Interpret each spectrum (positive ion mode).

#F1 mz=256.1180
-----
* 57.0025|37
* 57.0704|34
* 59.0496|122 [C3H7O+]
* 89.0598|398 [C4H9O2+]
* 101.0598|913 [C5H9O2+]
* 107.0858|38
* 111.0443|41 [C6H7O2+]
* 126.0149|40
* 133.0862|296 [C6H13O3+]
* 167.0856|1000
* 168.0891|166
* 185.1818|45
* 224.0916|59 [C11H14NO4+]
* 224.7685|42
* 238.1072|471 [C12H16NO4+]
* 239.1104|92
* 239.1486|226
* 256.1200|57 [precursor]
-----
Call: Tentative composition C12H18NO5+. Confidence 0.61. RT = 2.9 min

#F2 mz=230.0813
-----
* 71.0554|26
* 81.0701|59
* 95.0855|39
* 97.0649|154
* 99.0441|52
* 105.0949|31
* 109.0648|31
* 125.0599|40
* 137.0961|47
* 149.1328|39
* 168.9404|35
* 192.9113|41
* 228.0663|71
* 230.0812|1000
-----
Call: Tentative composition C13H12NO3+. RT = 3.2 min

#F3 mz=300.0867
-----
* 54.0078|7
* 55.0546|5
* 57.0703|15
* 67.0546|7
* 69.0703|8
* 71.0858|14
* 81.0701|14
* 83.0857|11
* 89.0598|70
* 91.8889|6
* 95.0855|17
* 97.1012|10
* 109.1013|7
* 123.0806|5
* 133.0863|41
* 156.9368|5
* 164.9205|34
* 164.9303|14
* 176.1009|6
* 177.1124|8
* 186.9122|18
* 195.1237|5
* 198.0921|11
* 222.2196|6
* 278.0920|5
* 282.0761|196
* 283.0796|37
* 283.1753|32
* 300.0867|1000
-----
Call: Tentative composition C16H14NO5+. RT = 3.2 min

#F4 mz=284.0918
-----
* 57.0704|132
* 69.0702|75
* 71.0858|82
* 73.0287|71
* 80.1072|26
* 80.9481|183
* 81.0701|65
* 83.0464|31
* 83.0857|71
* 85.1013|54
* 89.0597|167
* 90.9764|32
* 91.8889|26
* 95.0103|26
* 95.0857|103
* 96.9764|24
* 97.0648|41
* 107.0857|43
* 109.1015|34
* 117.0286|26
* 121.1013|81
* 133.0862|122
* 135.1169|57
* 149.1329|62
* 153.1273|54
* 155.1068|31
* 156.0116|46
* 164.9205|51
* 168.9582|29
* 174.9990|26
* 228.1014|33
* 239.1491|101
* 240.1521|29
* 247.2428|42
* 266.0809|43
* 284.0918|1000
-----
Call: Composition C16H14NO4+; not identified further. This ion alone may not settle the call. RT = 3.4 min

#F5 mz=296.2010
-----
* 57.0704|38
* 58.0656|1000 [C3H8N+]
* 59.0690|41
* 69.0701|32
* 71.0858|20
* 80.9480|41
* 81.0700|45 [C6H9+]
* 82.9451|41
* 83.0857|65 [C6H11+]
* 87.0442|149
* 89.0598|25
* 90.9767|66
* 91.0541|58 [C7H7+]
* 91.8876|40
* 93.0700|26
* 95.0853|28
* 97.1012|36
* 103.0390|32
* 105.0699|71 [C8H9+]
* 106.1373|23
* 109.1014|26
* 117.0700|45 [C9H9+]
* 121.1014|34
* 135.1170|37
* 155.0859|33
* 207.1172|56 [C16H15+]
* 230.1844|20
* 232.9229|39
* 233.1324|35
* 263.8430|22
* 278.1909|51 [C20H24N+]
* 296.2010|733 [precursor]
-----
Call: Composition C20H26NO+; not identified further. A better scan would help confirm this. Confidence 0.98. RT = 3.4 min

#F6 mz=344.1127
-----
* 75.9131|20
* 81.9707|20
* 89.0598|231 [C4H9O2+]
* 91.8887|37
* 105.0335|32
* 109.0649|28
* 133.0862|123
* 136.9772|20
* 139.9285|20
* 163.0755|48 [C10H11O2+]
* 171.8333|21
* 177.1120|25
* 187.0011|22
* 266.0807|124 [C16H12NO3+]
* 284.0918|58 [C16H14NO4+]
* 291.1963|24
* 298.0710|145 [C16H12NO5+]
* 299.0743|34
* 300.0872|122 [C16H14NO5+]
* 312.0868|272 [C17H14NO5+]
* 313.0901|51
* 316.0816|1000 [C16H14NO6+]
* 317.0853|152
* 318.0975|65 [C16H16NO6+]
* 327.2010|44
* 330.0972|293 [C17H16NO6+]
* 331.1007|80
* 344.1137|42 [precursor]
-----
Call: Ion C18H18NO6+, likely [M+H]+ of C18H17NO6; structure open. Confidence 0.86. RT = 3.5 min

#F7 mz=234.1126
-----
* 59.0496|24 [C3H7O+]
* 62.0076|9
* 91.8877|14
* 110.0326|10
* 113.9640|25
* 162.0914|14 [C10H12NO+]
* 188.1076|25 [C12H14NO+]
* 188.9249|14
* 190.0868|101 [C11H12NO2+]
* 193.9309|60
* 200.0703|15 [C12H10NO2+]
* 211.9401|11
* 216.1019|47 [C13H14NO2+]
* 225.9727|12
* 234.1125|1000 [precursor]
-----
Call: Ion C13H16NO3+, likely [M+H]+ of C13H15NO3; structure open. Confidence 0.72. RT = 3.6 min

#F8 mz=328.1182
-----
* 50.9620|34
* 52.9095|36
* 55.0315|36
* 73.0288|97 [C3H5O2+]
* 74.9356|39
* 89.0598|203
* 98.9842|68
* 119.0656|46
* 133.0863|77
* 208.8828|60
* 209.8743|48
* 216.0705|45
* 223.1770|46
* 236.8779|56
* 264.8728|63
* 282.0762|597 [C16H12NO4+]
* 283.0795|72
* 284.0918|493 [C16H14NO4+]
* 300.0868|1000 [C16H14NO5+]
* 301.0906|249
* 302.1023|254 [C16H16NO5+]
-----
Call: Ion C18H18NO5+, likely [M+H]+ of C18H17NO5; structure open. A better scan would help confirm this. Confidence 0.87. RT = 3.7 min

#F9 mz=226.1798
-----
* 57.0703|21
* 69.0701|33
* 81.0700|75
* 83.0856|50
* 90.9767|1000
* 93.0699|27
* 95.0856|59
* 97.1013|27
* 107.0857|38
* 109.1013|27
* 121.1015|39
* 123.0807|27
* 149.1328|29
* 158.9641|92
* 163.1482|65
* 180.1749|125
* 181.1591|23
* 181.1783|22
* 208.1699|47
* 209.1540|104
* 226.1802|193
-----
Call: Tentative composition C13H24NO2+. Much of the strong signal is not assigned to this ion. RT = 3.8 min

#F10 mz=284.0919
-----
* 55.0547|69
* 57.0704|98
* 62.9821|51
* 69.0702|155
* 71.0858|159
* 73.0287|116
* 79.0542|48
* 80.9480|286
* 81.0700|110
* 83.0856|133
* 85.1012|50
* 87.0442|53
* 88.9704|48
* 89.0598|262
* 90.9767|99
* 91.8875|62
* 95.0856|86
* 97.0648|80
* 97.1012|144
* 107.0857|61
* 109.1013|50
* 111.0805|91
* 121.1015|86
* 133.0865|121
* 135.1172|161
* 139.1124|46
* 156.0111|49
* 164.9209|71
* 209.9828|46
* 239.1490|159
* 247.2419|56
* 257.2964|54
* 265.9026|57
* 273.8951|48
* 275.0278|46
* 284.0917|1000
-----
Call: Tentative composition C16H14NO4+. The call may need more than this one scan. RT = 3.9 min

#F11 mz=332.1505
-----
* 59.0838|39
* 81.9741|44
* 95.0855|46 [C7H11+]
* 98.0124|46
* 105.0335|118 [C7H5O+]
* 113.0606|53 [C6H9O2+]
* 128.9539|290
* 137.1668|42
* 149.0600|1000 [C9H9O2+]
* 150.0633|172
* 254.0811|59 [C15H12NO3+]
* 255.7277|55
* 265.1956|47
* 268.0973|234 [C16H14NO3+]
* 269.1003|51
* 286.1073|484 [C16H16NO4+]
* 287.1101|70
* 304.1174|134 [C16H18NO5+]
* 316.7108|58
-----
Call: Tentative composition C18H22NO5+. A better scan would help confirm this. Confidence 0.87. RT = 4.3 min

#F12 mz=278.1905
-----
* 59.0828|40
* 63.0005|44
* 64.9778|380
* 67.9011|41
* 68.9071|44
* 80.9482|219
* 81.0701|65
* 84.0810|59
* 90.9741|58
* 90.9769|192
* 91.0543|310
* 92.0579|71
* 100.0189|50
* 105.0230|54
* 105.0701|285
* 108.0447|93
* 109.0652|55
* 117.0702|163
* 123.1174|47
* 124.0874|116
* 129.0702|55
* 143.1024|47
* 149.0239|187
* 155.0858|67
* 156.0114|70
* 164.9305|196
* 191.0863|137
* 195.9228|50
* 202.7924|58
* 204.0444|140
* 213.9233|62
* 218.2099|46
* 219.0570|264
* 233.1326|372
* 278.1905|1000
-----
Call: Composition C20H24N+; not identified further. RT = 4.4 min

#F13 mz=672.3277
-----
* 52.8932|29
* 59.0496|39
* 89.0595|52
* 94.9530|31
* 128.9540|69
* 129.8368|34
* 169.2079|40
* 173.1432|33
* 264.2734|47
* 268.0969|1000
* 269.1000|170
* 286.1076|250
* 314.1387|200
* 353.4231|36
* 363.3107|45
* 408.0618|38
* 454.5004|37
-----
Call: Low-mass fragments fit 89.0595 C4H9O2+. Ranked ion formulas (unconfirmed): C34H52NNaO9P+ (score 0.40, explains 68%). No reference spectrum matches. RT = 4.7 min

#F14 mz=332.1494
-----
* 91.8878|24
* 98.9842|27
* 105.0337|73 [C7H5O+]
* 128.9539|101
* 149.0599|1000 [C9H9O2+]
* 150.0634|103
* 254.8707|23
-----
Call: Composition C18H22NO5+; not identified further. A better scan would help confirm this. Confidence 0.94. RT = 5.0 min

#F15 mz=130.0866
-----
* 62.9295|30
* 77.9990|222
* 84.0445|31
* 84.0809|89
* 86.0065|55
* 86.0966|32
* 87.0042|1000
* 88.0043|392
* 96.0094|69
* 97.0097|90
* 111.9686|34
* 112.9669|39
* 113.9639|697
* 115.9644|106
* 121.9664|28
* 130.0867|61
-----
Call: Tentative composition C6H12NO2+. Much of the strong signal is not assigned to this ion. RT = 5.6 min

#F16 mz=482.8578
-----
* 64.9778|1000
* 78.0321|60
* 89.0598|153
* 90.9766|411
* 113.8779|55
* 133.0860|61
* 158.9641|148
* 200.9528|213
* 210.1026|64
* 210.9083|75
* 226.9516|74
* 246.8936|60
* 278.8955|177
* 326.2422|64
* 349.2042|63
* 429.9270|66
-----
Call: Likely inorganic or metal-containing ion. Confidence 0.80. RT = 6.1 min

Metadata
Mass spectrometer: Q Exactive
Study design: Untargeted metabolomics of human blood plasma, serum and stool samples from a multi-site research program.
Run type: standard
Data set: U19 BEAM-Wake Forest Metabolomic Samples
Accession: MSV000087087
